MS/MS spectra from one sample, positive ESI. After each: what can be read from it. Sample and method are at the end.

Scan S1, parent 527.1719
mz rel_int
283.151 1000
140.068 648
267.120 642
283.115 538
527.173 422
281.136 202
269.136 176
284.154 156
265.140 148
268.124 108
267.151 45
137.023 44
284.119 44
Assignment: Ion C22H32NaO13+, likely [M+Na]+ of C22H32O13; structure open. A better scan would help confirm this. RT 106 s.
Annotated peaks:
137.023 C7H5O3+
265.140 C13H22NaO4+
267.120 C12H20NaO5+
269.136 C12H22NaO5+
281.136 C13H22NaO5+
283.115 C12H20NaO6+
283.151 C13H24NaO5+
527.173 C22H32NaO13+ precursor
Ranked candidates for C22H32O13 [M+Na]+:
COc1cc(CCO)cc(OC)c1OC1OC(COC(=O)CC(C)(O)CC(=O)O)C(O)C(O)C1O (in silico) 0.08
COc1cc(CC(O)CO)ccc1OC1OC(COC(=O)CC(C)(O)CC(=O)O)C(O)C(O)C1O (in silico) 0.03
other 0.89

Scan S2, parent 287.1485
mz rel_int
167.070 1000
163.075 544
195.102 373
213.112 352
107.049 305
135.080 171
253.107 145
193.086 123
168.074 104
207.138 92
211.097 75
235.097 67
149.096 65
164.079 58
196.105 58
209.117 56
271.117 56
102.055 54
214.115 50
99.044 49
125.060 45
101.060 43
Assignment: Ion C14H23O6+, likely [M+H]+ of C14H22O6; structure open. RT 107 s.
Annotated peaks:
99.044 C5H7O2+ (C9H16O4 lost)
101.060 C5H9O2+ (C9H14O4 lost)
107.049 C7H7O+ (C7H16O5 lost)
125.060 C7H9O2+ (C7H14O4 lost)
135.080 C9H11O+ (C5H12O5 lost)
149.096 C10H13O+ (C4H10O5 lost)
167.070 C9H11O3+ (C5H12O3 lost)
193.086 C11H13O3+ (C3H10O3 lost)
195.102 C11H15O3+ (C3H8O3 lost)
207.138 C13H19O2+ (CH4O4 lost)
209.117 C12H17O3+ (C2H6O3 lost)
211.097 C11H15O4+ (C3H8O2 lost)
213.112 C11H17O4+ (C3H6O2 lost)
235.097 C13H15O4+ (CH8O2 lost)
253.107 C13H17O5+ (CH6O lost)
271.117 C13H19O6+ (CH4 lost)
Ranked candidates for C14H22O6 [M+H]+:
COc1cc(CCCO)cc(OC)c1OC(CO)CO 0.14
other 0.86

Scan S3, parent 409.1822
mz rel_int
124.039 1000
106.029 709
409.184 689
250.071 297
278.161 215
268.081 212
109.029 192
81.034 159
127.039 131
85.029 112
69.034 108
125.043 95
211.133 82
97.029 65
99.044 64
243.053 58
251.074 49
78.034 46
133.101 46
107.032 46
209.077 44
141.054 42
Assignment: Ion formula C16H34KO9+; adduct and structure open. This ion alone may not settle the call. Much of the strong signal is not assigned to this ion. RT 107 s.

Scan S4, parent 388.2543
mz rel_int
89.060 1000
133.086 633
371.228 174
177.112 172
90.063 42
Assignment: [M+NH4]+ of C16H34O9, probably Octaethylene glycol, OCCOCCOCCOCCOCCOCCOCCOCCO. Class: Organooxygen compounds. RT 107 s.
Annotated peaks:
89.060 C4H9O2+
133.086 C6H13O3+
177.112 C8H17O4+
371.228 C16H35O9+ (NH3 lost)
Ranked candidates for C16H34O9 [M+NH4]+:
Octaethylene glycol, OCCOCCOCCOCCOCCOCCOCCOCCO 0.89
other 0.11

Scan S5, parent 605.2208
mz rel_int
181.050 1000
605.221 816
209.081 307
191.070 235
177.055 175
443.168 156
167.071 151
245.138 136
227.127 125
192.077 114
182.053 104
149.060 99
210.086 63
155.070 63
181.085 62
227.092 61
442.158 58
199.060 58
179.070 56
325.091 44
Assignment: [M+Na]+ of C28H38O13; a weak lead is Lyoniresinol 9'-glucoside, COc1cc(C2c3c(cc(OC)c(O)c3OC)CC(CO)C2COC2OC(CO)C(O)C(O)C2O)cc(OC)c1O or something close to it. A better scan would help confirm this. RT 108 s.
Annotated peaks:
149.060 C9H9O2+
155.070 C8H11O3+
167.071 C9H11O3+
177.055 C10H9O3+
179.070 C10H11O3+
181.050 C9H9O4+
181.085 C10H13O3+
191.070 C11H11O3+
192.077 C11H12O3+•
199.060 C9H11O5+
209.081 C11H13O4+
227.092 C11H15O5+
245.138 C12H21O5+
443.168 C22H28NaO8+ (C6H10O5 lost)
605.221 C28H38NaO13+ precursor
Ranked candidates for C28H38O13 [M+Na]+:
Lyoniresinol 9'-glucoside, COc1cc(C2c3c(cc(OC)c(O)c3OC)CC(CO)C2COC2OC(CO)C(O)C(O)C2O)cc(OC)c1O 0.20
COc1cc(CC2COC(c3cc(OC)c(O)c(OC)c3)C2COC2OC(CO)C(O)C(O)C2O)cc(OC)c1O 0.08
Lyoniresinol 9-glucoside, COc1cc(C2c3c(cc(OC)c(O)c3OC)CC(COC3OC(CO)C(O)C(O)C3O)C2CO)cc(OC)c1O 0.03
other 0.69

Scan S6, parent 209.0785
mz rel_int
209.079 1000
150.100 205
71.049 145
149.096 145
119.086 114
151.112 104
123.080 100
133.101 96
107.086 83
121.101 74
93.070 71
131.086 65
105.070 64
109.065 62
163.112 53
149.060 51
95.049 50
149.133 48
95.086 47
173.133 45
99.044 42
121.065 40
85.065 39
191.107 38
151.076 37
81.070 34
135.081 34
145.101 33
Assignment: Fragments with one fitting formula: 107.086 C8H11+, 95.086 C7H11+, 93.070 C7H9+, 81.070 C6H9+. RT 108 s.

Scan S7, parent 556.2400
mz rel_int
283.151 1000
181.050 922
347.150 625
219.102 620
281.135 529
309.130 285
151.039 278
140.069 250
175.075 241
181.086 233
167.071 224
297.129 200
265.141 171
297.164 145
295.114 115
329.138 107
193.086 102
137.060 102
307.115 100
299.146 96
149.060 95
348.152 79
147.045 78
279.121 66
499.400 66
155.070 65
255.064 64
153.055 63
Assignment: Ion C26H38NO12+, likely [M+NH4]+ of C26H34O12; structure open. A better scan would help confirm this. RT 109 s.
Annotated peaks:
137.060 C8H9O2+
147.045 C9H7O2+
149.060 C9H9O2+
151.039 C8H7O3+
153.055 C8H9O3+
155.070 C8H11O3+
167.071 C9H11O3+
175.075 C11H11O2+
181.050 C9H9O4+
181.086 C10H13O3+
193.086 C11H13O3+
219.102 C13H15O3+
255.064 C15H11O4+
297.129 C22H17O+
297.164 C23H21+
329.138 C19H21O5+
347.150 C19H23O6+

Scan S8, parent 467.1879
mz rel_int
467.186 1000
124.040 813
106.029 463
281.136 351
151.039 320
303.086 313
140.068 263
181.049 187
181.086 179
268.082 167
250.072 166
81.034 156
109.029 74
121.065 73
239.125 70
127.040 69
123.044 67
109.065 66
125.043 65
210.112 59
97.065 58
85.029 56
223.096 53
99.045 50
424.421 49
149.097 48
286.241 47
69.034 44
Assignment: Ion formula C21H32NaO10+; adduct and structure open. This ion alone may not settle the call. RT 110 s.

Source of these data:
Organism: Homo sapiens
MS platform: Q Exactive
Extract: ethanol-water (9:1)
Material: oral cavity swab
Time: day 7
Method: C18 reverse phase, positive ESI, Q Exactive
